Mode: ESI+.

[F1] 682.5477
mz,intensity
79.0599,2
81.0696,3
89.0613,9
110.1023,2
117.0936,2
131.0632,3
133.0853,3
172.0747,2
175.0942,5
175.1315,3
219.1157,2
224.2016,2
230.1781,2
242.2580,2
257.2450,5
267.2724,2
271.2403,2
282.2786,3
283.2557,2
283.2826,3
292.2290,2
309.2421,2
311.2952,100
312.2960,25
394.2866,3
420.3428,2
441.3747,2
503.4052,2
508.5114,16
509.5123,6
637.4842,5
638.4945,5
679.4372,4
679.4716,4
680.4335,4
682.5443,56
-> Likely formula C36H72O10 ([M+NH4]+, ion C36H76NO10+). This scan alone may not settle the call. Estimated probability 0.80. Elutes at 377 s.
Peaks: 311.2952 = C20H39O2+; 508.5114 = C33H66NO2+; 637.4842 = C34H69O10+ (C2H7N lost); 682.5443 = C36H76NO10+ (precursor)
Ranked candidates for C36H72O10 [M+NH4]+: CCCCCCCCCCCCCCCCCC(=O)OCCOCCOCCOCCOCCOCCOCCOCCOCC, p=13%; something else, p=87%

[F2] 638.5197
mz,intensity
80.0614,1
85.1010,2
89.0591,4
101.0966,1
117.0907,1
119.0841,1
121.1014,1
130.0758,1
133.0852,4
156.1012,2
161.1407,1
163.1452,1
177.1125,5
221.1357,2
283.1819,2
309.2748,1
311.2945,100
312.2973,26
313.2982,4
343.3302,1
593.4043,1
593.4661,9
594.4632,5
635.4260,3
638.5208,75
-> Ion formula probably C34H72NO9+. This scan alone may not settle the call. Estimated probability 0.78. Elutes at 381 s.
Peaks: 311.2945 = C20H39O2+; 593.4661 = C32H65O9+ (C2H7N lost); 638.5208 = C34H72NO9+ (precursor)

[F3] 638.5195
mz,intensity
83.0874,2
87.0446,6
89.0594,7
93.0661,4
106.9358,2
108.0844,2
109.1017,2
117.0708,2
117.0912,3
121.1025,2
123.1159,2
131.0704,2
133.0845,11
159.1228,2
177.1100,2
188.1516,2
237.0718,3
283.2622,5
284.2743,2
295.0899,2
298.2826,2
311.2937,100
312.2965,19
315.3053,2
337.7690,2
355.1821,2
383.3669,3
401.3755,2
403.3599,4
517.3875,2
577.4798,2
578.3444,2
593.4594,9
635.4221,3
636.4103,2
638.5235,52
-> [M+NH4]+ of C34H68O9; probably CCCCCCCCCCCCCCCCCC(=O)OCCOCCOCCOCCOCCOCCOCCOCC or a near isomer. Likely class: Fatty Acyls. Estimated probability 0.71. Elutes at 383 s.
Peaks: 87.0446 = C4H7O2+; 283.2622 = C18H35O2+; 311.2937 = C20H39O2+; 593.4594 = C32H65O9+ (C2H7N lost); 638.5235 = C34H72NO9+ (precursor)
Ranked candidates for C34H68O9 [M+NH4]+: CCCCCCCCCCCCCCCCCC(=O)OCCOCCOCCOCCOCCOCCOCCOCC, p=71%; something else, p=29%

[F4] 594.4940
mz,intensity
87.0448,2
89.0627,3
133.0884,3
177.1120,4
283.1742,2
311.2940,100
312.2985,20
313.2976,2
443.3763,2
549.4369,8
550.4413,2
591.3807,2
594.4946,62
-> [M+NH4]+ of C32H64O8; a weak lead is CCCCCCCCCCCCCCCCCC(=O)OCCOCCOCCOCCOCCOCCOCC or something close to it. Likely class: Fatty Acyls. Estimated probability 0.62. Elutes at 386 s.
Peaks: 311.2940 = C20H39O2+; 549.4369 = C30H61O8+ (C2H7N lost); 594.4946 = C32H68NO8+ (precursor)
Ranked candidates for C32H64O8 [M+NH4]+: CCCCCCCCCCCCCCCCCC(=O)OCCOCCOCCOCCOCCOCCOCC, p=62%; CCCCCCCCC=CCCCCCCCCOCCOCCOCCOCCOCCOCCOCCO, p=5%; something else, p=33%

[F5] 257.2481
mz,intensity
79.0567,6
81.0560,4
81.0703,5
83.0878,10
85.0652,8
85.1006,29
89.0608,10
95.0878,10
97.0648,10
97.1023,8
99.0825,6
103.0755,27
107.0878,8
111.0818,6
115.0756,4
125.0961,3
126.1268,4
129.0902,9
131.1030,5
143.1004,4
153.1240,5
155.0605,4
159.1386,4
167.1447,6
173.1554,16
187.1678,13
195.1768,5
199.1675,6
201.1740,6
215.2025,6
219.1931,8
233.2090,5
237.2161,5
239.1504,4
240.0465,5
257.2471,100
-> Ion formula C16H33O2+; adduct and structure open. This scan alone may not settle the call. Elutes at 387 s.

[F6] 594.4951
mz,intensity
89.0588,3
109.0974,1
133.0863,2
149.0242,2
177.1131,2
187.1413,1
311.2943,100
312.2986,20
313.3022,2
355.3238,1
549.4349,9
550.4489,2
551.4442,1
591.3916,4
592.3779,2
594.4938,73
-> [M+NH4]+ of C32H64O8; a weak lead is CCCCCCCCCCCCCCCCCC(=O)OCCOCCOCCOCCOCCOCCOCC or something close to it. Likely class: Fatty Acyls. Estimated probability 0.62. Elutes at 387 s.
Peaks: 311.2943 = C20H39O2+; 549.4349 = C30H61O8+ (C2H7N lost); 594.4938 = C32H68NO8+ (precursor)
Ranked candidates for C32H64O8 [M+NH4]+: CCCCCCCCCCCCCCCCCC(=O)OCCOCCOCCOCCOCCOCCOCC, p=62%; CCCCCCCCC=CCCCCCCCCOCCOCCOCCOCCOCCOCCOCCO, p=5%; something else, p=33%

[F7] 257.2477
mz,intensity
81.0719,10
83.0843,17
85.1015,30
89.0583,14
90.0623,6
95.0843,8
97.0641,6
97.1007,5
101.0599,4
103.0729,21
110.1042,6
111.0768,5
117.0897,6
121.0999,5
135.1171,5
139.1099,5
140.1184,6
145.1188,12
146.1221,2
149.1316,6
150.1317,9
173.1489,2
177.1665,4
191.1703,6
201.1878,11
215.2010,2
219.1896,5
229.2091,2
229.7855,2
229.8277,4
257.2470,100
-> Ion formula probably C16H33O2+. This scan alone may not settle the call. Elutes at 389 s.

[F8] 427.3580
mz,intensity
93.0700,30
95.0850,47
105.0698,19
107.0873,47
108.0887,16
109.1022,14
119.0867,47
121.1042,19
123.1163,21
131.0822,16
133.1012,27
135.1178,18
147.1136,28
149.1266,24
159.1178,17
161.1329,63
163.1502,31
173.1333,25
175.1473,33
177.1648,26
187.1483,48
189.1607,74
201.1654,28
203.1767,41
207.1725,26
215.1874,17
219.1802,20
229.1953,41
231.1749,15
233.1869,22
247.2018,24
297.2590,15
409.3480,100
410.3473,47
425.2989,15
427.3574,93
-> Ion formula C29H47O2+; adduct and structure open. Elutes at 389 s.

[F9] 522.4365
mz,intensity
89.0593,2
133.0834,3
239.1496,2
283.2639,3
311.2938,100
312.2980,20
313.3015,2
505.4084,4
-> Ion formula C28H60NO7+; adduct and structure open. Some main peaks are unassigned, so the spectrum may be mixed. Elutes at 391 s.

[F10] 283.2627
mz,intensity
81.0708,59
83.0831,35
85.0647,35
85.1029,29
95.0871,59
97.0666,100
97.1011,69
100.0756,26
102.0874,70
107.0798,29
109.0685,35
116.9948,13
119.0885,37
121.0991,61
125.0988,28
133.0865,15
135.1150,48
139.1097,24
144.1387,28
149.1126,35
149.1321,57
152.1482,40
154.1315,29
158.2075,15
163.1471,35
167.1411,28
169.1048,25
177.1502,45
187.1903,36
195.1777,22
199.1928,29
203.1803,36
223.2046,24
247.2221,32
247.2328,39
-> Low-mass fragments fit 97.1011 C7H13+, 81.0708 C6H9+. No confident formula. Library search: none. Elutes at 392 s.

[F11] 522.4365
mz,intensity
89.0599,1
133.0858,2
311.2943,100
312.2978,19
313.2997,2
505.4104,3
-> Ion formula C28H60NO7+; adduct and structure open. Some main peaks are unassigned, so the spectrum may be mixed. Elutes at 392 s.

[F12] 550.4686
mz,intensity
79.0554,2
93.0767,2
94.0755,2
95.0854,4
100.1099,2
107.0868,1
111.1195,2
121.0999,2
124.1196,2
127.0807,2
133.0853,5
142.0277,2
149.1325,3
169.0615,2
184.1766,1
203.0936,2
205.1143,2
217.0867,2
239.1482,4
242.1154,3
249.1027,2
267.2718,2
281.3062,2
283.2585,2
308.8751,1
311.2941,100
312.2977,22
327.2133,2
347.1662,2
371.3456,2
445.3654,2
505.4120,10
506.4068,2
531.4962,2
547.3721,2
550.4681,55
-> Ion formula C30H64NO7+; adduct and structure open. Some main peaks are unassigned, so the spectrum may be mixed. Elutes at 393 s.

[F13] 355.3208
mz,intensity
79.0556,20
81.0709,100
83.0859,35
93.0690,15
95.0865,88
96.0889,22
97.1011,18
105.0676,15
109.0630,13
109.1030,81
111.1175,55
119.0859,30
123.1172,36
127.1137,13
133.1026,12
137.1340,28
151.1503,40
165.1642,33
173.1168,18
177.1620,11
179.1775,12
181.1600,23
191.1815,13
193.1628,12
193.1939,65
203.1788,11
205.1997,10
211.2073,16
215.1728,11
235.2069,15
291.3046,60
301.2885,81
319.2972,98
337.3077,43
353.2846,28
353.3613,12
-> Neutral losses: 3 H2O to 301.2885, CH2O2 + H2O to 291.3046. Low-mass fragments fit 165.1642 C12H21+, 123.1172 C9H15+, 119.0859 C9H11+, 111.1175 C8H15+, 97.1011 C7H13+, 95.0865 C7H11+, 83.0859 C6H11+, 81.0709 C6H9+. No confident formula. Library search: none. Elutes at 394 s.

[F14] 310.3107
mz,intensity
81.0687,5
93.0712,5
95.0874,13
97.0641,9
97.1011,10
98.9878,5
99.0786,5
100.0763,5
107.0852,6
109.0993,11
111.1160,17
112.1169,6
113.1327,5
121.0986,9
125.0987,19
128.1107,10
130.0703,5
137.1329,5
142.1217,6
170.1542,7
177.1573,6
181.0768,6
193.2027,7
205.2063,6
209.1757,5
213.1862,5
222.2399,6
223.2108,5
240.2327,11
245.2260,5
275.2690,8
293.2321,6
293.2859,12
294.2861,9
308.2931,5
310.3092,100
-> Ion formula probably C20H40NO+. Elutes at 396 s.

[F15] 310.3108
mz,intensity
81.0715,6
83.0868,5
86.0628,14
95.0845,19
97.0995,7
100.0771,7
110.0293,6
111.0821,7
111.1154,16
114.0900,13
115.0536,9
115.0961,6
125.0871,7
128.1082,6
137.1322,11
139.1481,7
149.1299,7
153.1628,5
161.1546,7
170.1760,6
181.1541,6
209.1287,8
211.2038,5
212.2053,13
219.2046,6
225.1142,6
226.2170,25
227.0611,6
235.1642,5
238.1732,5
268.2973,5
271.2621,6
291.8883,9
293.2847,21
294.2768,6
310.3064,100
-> Neutral losses: NH3 to 293.2847. Formula candidates: C20H40NO+ (36% of fragment height). The first would be C20H39NO as [M+H]+. Under C20H40NO+: main product ions: 293.2847 C20H37O+, 226.2170 C14H28NO+, 153.1628 C11H21+, 139.1481 C10H19+, 137.1322 C10H17+, 95.0845 C7H11+. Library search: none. Elutes at 398 s.

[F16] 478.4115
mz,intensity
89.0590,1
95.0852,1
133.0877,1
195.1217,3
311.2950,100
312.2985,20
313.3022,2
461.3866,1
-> Ion formula C26H56NO6+; adduct and structure open. Some main peaks are unassigned, so the spectrum may be mixed. Elutes at 399 s.

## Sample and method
Sample origin: Homo sapiens
Mass spectrometer: maXis
This injection: extract: 90% ethanol; material: feces (swab extract)
Project: AMG 500 09202016
